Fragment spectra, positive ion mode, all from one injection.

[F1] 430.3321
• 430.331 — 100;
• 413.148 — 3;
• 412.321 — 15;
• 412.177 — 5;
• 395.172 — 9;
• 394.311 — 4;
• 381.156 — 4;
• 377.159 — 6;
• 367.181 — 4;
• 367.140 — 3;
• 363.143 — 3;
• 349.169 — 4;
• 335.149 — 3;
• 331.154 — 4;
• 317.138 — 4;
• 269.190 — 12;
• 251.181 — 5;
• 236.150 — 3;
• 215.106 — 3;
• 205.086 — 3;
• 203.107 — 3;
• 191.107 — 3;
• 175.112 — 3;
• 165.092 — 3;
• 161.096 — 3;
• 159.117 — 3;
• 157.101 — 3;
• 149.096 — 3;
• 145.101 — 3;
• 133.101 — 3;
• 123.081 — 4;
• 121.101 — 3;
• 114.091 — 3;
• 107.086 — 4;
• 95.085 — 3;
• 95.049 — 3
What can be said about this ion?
Ion formula probably C27H44NO3+. This scan alone may not settle the call. Confidence 0.76. RT = 6.1 min.
Peak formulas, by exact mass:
  m/z 95.049 C6H7O+
  m/z 95.085 C7H11+
  m/z 107.086 C8H11+
  m/z 114.091 C6H12NO+
  m/z 121.101 C9H13+
  m/z 123.081 C8H11O+
  m/z 133.101 C10H13+
  m/z 145.101 C11H13+
  m/z 149.096 C10H13O+
  m/z 157.101 C12H13+
  m/z 159.117 C12H15+
  m/z 161.096 C11H13O+
  m/z 165.092 C10H13O2+
  m/z 175.112 C12H15O+
  m/z 191.107 C12H15O2+
  m/z 203.107 C13H15O2+
  m/z 205.086 C12H13O3+
  m/z 215.106 C14H15O2+
  m/z 269.190 C19H25O+ (loss of C8H19NO2)
  m/z 394.311 C27H40NO+ (loss of 2 H2O)
  m/z 412.321 C27H42NO2+ (loss of H2O)
  m/z 430.331 C27H44NO3+ (precursor)

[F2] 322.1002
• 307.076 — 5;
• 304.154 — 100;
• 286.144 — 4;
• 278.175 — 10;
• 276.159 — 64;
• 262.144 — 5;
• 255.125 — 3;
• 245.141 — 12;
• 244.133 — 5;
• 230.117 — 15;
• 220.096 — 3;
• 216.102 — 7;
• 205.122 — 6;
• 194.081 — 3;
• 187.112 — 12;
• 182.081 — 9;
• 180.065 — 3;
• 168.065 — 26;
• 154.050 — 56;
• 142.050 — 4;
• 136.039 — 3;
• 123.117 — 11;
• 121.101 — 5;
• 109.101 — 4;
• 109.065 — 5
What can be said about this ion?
By mass alone: 168.065 C8H10NO3+, 154.050 C7H8NO3+. Formula: undetermined. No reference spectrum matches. RT = 6.2 min

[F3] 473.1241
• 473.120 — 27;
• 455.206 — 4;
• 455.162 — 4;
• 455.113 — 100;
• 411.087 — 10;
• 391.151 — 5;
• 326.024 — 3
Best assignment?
Precursor loses H2O to 455.113. Formula candidates: C22H26NaO8S+ (score 0.40, explains 75%). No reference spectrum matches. RT = 6.4 min

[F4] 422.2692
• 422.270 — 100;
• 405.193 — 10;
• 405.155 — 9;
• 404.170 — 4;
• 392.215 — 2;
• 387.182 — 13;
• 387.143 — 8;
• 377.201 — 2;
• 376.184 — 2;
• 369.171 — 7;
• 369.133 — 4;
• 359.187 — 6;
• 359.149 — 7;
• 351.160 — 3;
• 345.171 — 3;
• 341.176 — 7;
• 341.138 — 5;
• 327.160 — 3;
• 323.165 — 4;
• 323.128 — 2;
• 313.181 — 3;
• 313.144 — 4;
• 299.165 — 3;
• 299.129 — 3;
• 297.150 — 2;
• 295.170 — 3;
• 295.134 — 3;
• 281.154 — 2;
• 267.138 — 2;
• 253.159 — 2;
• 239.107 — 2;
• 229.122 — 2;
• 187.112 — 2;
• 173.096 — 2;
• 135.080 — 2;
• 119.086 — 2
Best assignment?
By mass alone: 135.080 C9H11O+, 119.086 C9H11+. Formula: undetermined. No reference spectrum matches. RT = 6.3 min

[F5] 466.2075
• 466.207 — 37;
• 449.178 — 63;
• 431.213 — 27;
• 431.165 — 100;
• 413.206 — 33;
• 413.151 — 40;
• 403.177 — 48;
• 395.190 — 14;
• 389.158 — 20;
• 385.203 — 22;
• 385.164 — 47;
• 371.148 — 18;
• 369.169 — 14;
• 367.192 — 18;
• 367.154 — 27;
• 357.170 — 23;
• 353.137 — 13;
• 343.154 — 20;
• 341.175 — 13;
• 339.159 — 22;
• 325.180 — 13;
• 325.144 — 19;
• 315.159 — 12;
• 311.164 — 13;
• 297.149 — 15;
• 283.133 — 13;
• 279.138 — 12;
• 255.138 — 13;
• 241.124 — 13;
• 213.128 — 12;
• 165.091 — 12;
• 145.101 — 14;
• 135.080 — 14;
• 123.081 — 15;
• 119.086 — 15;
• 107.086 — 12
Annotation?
Likely formula C23H28O9 ([M+NH4]+, ion C23H32NO9+). Confidence 0.94. RT = 6.1 min.
Peak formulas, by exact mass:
  m/z 107.086 C8H11+
  m/z 119.086 C9H11+
  m/z 123.081 C8H11O+
  m/z 135.080 C9H11O+
  m/z 145.101 C11H13+
  m/z 165.091 C10H13O2+
  m/z 213.128 C15H17O+
  m/z 255.138 C17H19O2+
  m/z 283.133 C18H19O3+ (loss of C5H13NO6)
  m/z 297.149 C19H21O3+ (loss of C4H11NO6)
  m/z 311.164 C20H23O3+ (loss of C3H9NO6)
  m/z 315.159 C19H23O4+ (loss of C4H9NO5)
  m/z 325.144 C20H21O4+ (loss of C3H11NO5)
  m/z 325.180 C21H25O3+ (loss of C2H7NO6)
  m/z 339.159 C21H23O4+ (loss of C2H9NO5)
  m/z 341.175 C21H25O4+ (loss of C2H7NO5)
  m/z 343.154 C20H23O5+ (loss of C3H9NO4)
  m/z 357.170 C21H25O5+ (loss of C2H7NO4)
  m/z 367.154 C22H23O5+ (loss of CH9NO4)
  m/z 369.169 C22H25O5+ (loss of CH7NO4)
  m/z 371.148 C21H23O6+ (loss of C2H9NO3)
  m/z 385.164 C22H25O6+ (loss of CH7NO3)
  m/z 466.207 C23H32NO9+ (precursor)

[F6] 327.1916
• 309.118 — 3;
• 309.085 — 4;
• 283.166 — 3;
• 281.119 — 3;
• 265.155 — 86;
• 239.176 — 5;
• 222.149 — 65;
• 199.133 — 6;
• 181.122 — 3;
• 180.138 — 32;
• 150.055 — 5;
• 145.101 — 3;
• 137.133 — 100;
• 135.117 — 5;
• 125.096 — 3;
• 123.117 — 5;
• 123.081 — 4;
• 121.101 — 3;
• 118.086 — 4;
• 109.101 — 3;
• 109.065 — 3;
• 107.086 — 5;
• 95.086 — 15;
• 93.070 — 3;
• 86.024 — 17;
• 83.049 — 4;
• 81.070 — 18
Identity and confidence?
Formula candidates: C16H27N2O5+ (score 0.80, explains 97%). If right, neutral C16H26N2O5, [M+H]+. Under C16H27N2O5+: assigned ions: 265.155 C14H21N2O3+, 239.176 C13H23N2O2+, 222.149 C13H20NO2+, 199.133 C11H19O3+, 180.138 C11H18NO+, 150.055 C8H8NO2+, 137.133 C10H17+, 135.117 C10H15+, 123.117 C9H15+, 107.086 C8H11+, 95.086 C7H11+, 86.024 C3H4NO2+, 81.070 C6H9+. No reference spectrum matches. RT = 6.6 min

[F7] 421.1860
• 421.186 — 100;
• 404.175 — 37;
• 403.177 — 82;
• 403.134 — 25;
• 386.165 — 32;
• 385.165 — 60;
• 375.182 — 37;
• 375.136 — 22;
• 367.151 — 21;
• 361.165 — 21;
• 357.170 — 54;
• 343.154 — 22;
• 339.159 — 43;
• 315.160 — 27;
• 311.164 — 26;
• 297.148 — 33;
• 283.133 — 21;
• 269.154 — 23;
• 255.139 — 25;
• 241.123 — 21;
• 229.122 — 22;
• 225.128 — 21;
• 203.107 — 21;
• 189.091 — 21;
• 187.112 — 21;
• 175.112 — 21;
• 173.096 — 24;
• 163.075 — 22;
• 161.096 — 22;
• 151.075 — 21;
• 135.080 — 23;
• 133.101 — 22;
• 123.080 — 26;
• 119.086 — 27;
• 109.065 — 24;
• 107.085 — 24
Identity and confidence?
Likely formula C22H28O8 ([M+H]+, ion C22H29O8+). Confidence 0.89. RT = 6.1 min.
Peak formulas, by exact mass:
  m/z 107.085 C8H11+
  m/z 109.065 C7H9O+
  m/z 119.086 C9H11+
  m/z 123.080 C8H11O+
  m/z 133.101 C10H13+
  m/z 135.080 C9H11O+
  m/z 151.075 C9H11O2+
  m/z 161.096 C11H13O+
  m/z 163.075 C10H11O2+
  m/z 173.096 C12H13O+
  m/z 175.112 C12H15O+
  m/z 187.112 C13H15O+
  m/z 189.091 C12H13O2+
  m/z 203.107 C13H15O2+
  m/z 225.128 C16H17O+ (loss of C6H12O7)
  m/z 229.122 C15H17O2+ (loss of C7H12O6)
  m/z 241.123 C16H17O2+ (loss of C6H12O6)
  m/z 255.139 C17H19O2+ (loss of C5H10O6)
  m/z 269.154 C18H21O2+ (loss of C4H8O6)
  m/z 283.133 C18H19O3+ (loss of C4H10O5)
  m/z 297.148 C19H21O3+ (loss of C3H8O5)
  m/z 311.164 C20H23O3+ (loss of C2H6O5)
  m/z 315.160 C19H23O4+ (loss of C3H6O4)
  m/z 339.159 C21H23O4+ (loss of CH6O4)
  m/z 343.154 C20H23O5+ (loss of C2H6O3)
  m/z 357.170 C21H25O5+ (loss of CH2O2 + H2O)
  m/z 361.165 C20H25O6+ (loss of C2H4O2)
  m/z 385.165 C22H25O6+ (loss of 2 H2O)
  m/z 421.186 C22H29O8+ (precursor)

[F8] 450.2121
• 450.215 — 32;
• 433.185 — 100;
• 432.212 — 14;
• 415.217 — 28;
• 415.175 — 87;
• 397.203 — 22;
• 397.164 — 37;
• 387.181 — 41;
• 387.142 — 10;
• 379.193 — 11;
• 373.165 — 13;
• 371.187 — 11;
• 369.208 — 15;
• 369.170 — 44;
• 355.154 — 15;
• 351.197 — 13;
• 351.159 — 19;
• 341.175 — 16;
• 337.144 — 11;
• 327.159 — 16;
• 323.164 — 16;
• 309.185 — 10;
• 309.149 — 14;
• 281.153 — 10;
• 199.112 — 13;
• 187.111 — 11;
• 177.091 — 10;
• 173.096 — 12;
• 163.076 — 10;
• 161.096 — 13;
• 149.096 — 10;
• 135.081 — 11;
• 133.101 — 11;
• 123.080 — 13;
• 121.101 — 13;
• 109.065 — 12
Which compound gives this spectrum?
Ion formula probably C23H32NO8+. Confidence 0.66. RT = 6.7 min.
Chance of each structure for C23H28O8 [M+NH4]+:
  CC1(C)OC(=O)C=CC2(C)C1CC(=O)C1(C)C2CCC2(C)C(C(=O)O)OC(=O)C3OC321 (0.23)
  something else (0.77)
Peak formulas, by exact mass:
  m/z 109.065 C7H9O+
  m/z 121.101 C9H13+
  m/z 123.080 C8H11O+
  m/z 133.101 C10H13+
  m/z 135.081 C9H11O+
  m/z 149.096 C10H13O+
  m/z 161.096 C11H13O+
  m/z 163.076 C10H11O2+
  m/z 173.096 C12H13O+
  m/z 177.091 C11H13O2+
  m/z 187.111 C13H15O+
  m/z 199.112 C14H15O+
  m/z 281.153 C19H21O2+ (loss of C4H11NO6)
  m/z 309.149 C20H21O3+ (loss of C3H11NO5)
  m/z 309.185 C21H25O2+ (loss of C2H7NO6)
  m/z 323.164 C21H23O3+ (loss of C2H9NO5)
  m/z 327.159 C20H23O4+ (loss of C3H9NO4)
  m/z 337.144 C21H21O4+ (loss of C2H11NO4)
  m/z 341.175 C21H25O4+ (loss of C2H7NO4)
  m/z 351.159 C22H23O4+ (loss of CH9NO4)
  m/z 355.154 C21H23O5+ (loss of C2H9NO3)
  m/z 369.170 C22H25O5+ (loss of CH7NO3)
  m/z 373.165 C21H25O6+ (loss of C2H7NO2)
  m/z 387.181 C22H27O6+ (loss of CH5NO2)
  m/z 397.164 C23H25O6+ (loss of 2 H2O + NH3)
  m/z 415.175 C23H27O7+ (loss of H2O + NH3)
  m/z 433.185 C23H29O8+ (loss of NH3)
  m/z 450.215 C23H32NO8+ (precursor)

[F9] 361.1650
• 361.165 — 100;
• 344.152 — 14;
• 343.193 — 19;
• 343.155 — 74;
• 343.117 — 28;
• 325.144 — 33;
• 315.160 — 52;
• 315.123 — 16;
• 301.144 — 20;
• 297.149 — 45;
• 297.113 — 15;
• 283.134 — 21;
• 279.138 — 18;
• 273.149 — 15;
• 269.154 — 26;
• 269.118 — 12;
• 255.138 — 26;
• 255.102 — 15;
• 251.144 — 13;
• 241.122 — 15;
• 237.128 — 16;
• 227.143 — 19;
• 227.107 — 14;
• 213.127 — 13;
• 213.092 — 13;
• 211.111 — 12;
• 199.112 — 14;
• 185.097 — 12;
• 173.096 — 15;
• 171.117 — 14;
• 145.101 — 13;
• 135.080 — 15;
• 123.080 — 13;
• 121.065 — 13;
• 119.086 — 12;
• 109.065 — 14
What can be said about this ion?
Likely formula C20H24O6 ([M+H]+, ion C20H25O6+). Confidence 0.78. RT = 6.2 min.
Peak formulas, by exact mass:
  m/z 109.065 C7H9O+
  m/z 119.086 C9H11+
  m/z 121.065 C8H9O+
  m/z 123.080 C8H11O+
  m/z 135.080 C9H11O+
  m/z 145.101 C11H13+
  m/z 171.117 C13H15+ (loss of C7H10O6)
  m/z 173.096 C12H13O+ (loss of C8H12O5)
  m/z 185.097 C13H13O+ (loss of C7H12O5)
  m/z 199.112 C14H15O+ (loss of C6H10O5)
  m/z 211.111 C15H15O+ (loss of C5H10O5)
  m/z 213.092 C14H13O2+ (loss of C6H12O4)
  m/z 213.127 C15H17O+ (loss of C5H8O5)
  m/z 227.107 C15H15O2+ (loss of C5H10O4)
  m/z 227.143 C16H19O+ (loss of C4H6O5)
  m/z 237.128 C17H17O+ (loss of C3H8O5)
  m/z 241.122 C16H17O2+ (loss of C4H8O4)
  m/z 255.102 C16H15O3+ (loss of C4H10O3)
  m/z 255.138 C17H19O2+ (loss of C3H6O4)
  m/z 269.118 C17H17O3+ (loss of C3H8O3)
  m/z 269.154 C18H21O2+ (loss of C2H4O4)
  m/z 273.149 C17H21O3+ (loss of C3H4O3)
  m/z 279.138 C19H19O2+ (loss of CH6O4)
  m/z 283.134 C18H19O3+ (loss of C2H6O3)
  m/z 297.113 C18H17O4+ (loss of C2H8O2)
  m/z 297.149 C19H21O3+ (loss of CH2O2 + H2O)
  m/z 301.144 C18H21O4+ (loss of C2H4O2)
  m/z 315.123 C18H19O5+ (loss of C2H6O)
  m/z 315.160 C19H23O4+ (loss of CH2O2)
  m/z 325.144 C20H21O4+ (loss of 2 H2O)
  m/z 361.165 C20H25O6+ (precursor)

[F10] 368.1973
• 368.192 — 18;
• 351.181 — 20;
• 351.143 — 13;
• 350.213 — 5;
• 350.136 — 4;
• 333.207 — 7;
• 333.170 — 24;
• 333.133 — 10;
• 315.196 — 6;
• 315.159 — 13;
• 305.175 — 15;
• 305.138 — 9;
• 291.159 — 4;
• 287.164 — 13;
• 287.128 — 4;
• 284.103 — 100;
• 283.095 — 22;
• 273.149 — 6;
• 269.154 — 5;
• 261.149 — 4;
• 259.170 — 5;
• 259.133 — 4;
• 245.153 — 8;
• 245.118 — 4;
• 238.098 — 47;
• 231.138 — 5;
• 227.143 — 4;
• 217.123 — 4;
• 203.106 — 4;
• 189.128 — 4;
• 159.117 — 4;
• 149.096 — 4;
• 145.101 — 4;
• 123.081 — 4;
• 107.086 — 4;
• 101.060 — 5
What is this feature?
Ion formula probably C21H26N3O3+. Confidence 0.84. RT = 6.7 min.
Peak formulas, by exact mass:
  m/z 101.060 C5H9O2+
  m/z 159.117 C12H15+
  m/z 217.123 C14H17O2+ (loss of C7H9N3O)
  m/z 227.143 C16H19O+ (loss of C5H7N3O2)
  m/z 231.138 C15H19O2+ (loss of C6H7N3O)
  m/z 238.098 C14H12N3O+ (loss of C7H14O2)
  m/z 245.153 C16H21O2+ (loss of C5H5N3O)
  m/z 259.133 C16H19O3+ (loss of C5H7N3)
  m/z 259.170 C17H23O2+ (loss of C4H3N3O)
  m/z 261.149 C16H21O3+ (loss of C5H5N3)
  m/z 269.154 C18H21O2+ (loss of C3H5N3O)
  m/z 273.149 C17H21O3+ (loss of C4H5N3)
  m/z 283.095 C15H13N3O3+•
  m/z 284.103 C15H14N3O3+ (loss of C6H12)
  m/z 287.164 C18H23O3+ (loss of C3H3N3)
  m/z 368.192 C21H26N3O3+ (precursor)

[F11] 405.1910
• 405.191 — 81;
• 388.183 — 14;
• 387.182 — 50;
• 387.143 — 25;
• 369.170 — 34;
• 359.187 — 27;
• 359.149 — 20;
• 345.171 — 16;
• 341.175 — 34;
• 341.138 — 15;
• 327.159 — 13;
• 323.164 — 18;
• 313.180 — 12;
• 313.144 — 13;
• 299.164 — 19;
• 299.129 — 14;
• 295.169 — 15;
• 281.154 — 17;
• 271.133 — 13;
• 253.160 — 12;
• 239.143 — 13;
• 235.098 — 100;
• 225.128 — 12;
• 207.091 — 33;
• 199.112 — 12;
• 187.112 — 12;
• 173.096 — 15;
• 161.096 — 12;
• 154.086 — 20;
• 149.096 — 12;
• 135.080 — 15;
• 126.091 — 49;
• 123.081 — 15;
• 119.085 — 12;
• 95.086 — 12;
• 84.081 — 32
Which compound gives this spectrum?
Precursor loses 2 H2O to 369.170, C2H6O to 359.149, C2H4O2 to 345.171, CH2O2 + H2O to 341.175. By mass alone: 154.086 C8H12NO2+, 149.096 C10H13O+, 135.080 C9H11O+, 126.091 C7H12NO+, 123.081 C8H11O+, 119.085 C9H11+, 95.086 C7H11+, 84.081 C5H10N+. Possible markers: 84.081 (lysine or pipecolate immonium). Formula candidates: C23H25N4O3+ (score 0.14, explains 87%). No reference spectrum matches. RT = 6.4 min

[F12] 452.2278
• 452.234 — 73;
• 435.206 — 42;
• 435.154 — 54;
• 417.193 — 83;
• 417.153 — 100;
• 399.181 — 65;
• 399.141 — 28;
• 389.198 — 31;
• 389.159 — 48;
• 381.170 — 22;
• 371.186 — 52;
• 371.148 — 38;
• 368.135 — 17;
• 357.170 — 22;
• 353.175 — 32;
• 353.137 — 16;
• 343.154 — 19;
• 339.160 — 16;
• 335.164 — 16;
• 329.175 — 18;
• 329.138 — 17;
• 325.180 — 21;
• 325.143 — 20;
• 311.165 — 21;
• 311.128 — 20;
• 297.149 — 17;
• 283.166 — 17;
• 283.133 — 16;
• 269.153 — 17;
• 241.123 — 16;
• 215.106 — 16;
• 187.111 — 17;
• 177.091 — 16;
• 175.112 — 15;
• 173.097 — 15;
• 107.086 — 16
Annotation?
By mass alone: 107.086 C8H11+. Formula: undetermined. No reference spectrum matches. RT = 6.3 min

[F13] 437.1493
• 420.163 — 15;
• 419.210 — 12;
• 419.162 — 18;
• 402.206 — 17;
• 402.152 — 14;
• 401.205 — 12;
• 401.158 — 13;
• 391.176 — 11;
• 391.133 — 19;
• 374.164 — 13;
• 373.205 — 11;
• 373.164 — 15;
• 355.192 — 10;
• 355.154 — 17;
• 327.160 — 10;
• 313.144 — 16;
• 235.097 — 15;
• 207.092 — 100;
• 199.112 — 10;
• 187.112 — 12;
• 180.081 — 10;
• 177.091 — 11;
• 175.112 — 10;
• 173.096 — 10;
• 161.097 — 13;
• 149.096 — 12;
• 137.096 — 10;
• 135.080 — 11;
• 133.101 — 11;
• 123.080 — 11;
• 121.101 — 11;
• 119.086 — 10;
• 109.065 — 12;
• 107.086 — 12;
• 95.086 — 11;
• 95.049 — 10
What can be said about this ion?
[M+H]+ of C22H21ClN6O2; best candidate, uncertain: Losartan carboxylic acid, CCCCc1nc(Cl)c(C(=O)O)n1Cc1ccc(-c2ccccc2-c2nn[nH]n2)cc1. Class: Azoles. Confidence 0.57. RT = 6.6 min.
Chance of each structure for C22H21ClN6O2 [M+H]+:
  Losartan carboxylic acid, CCCCc1nc(Cl)c(C(=O)O)n1Cc1ccc(-c2ccccc2-c2nn[nH]n2)cc1 (0.57)
  something else (0.43)
Peak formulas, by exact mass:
  m/z 95.049 C6H7O+
  m/z 95.086 C7H11+
  m/z 107.086 C8H11+
  m/z 109.065 C7H9O+
  m/z 119.086 C9H11+
  m/z 121.101 C9H13+
  m/z 123.080 C8H11O+
  m/z 133.101 C10H13+
  m/z 135.080 C9H11O+
  m/z 137.096 C9H13O+
  m/z 149.096 C10H13O+
  m/z 161.097 C11H13O+
  m/z 173.096 C12H13O+
  m/z 175.112 C12H15O+
  m/z 180.081 C13H10N+
  m/z 187.112 C13H15O+
  m/z 199.112 C14H15O+
  m/z 207.092 C14H11N2+
  m/z 313.144 C20H17N4+ (loss of C2H5ClN2O2)
  m/z 327.160 C21H19N4+ (loss of CH3ClN2O2)

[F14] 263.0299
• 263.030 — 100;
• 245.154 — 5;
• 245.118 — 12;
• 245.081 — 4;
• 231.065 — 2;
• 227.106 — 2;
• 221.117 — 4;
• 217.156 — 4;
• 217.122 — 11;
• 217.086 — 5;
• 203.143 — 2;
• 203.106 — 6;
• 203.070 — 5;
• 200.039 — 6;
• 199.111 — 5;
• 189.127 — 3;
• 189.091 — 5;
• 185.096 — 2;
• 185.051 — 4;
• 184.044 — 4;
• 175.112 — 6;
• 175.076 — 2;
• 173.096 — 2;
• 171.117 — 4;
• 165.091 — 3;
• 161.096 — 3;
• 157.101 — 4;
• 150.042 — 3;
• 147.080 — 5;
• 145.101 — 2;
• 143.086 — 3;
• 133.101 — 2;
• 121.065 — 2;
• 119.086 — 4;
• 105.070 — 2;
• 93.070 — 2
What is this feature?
By mass alone: 121.065 C8H9O+, 105.070 C8H9+, 93.070 C7H9+. Formula: undetermined. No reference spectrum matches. RT = 6.1 min

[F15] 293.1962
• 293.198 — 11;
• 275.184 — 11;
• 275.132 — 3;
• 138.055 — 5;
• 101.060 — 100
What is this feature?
Likely formula C14H28O6 ([M+H]+, ion C14H29O6+). This scan alone may not settle the call. Confidence 0.84. RT = 6.2 min.
Peak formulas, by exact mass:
  m/z 101.060 C5H9O2+ (loss of C9H20O4)
  m/z 275.184 C14H27O5+ (loss of H2O)
  m/z 293.198 C14H29O6+ (precursor)

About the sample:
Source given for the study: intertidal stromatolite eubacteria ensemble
Mass spectrometer: Q Exactive
Preparation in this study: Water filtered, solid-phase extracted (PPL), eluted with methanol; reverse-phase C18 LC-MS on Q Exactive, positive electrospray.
Site: S1
Method: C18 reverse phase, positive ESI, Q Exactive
Setting: stromatolite barrage pool
Material: pool water (dissolved organic matter)
Project: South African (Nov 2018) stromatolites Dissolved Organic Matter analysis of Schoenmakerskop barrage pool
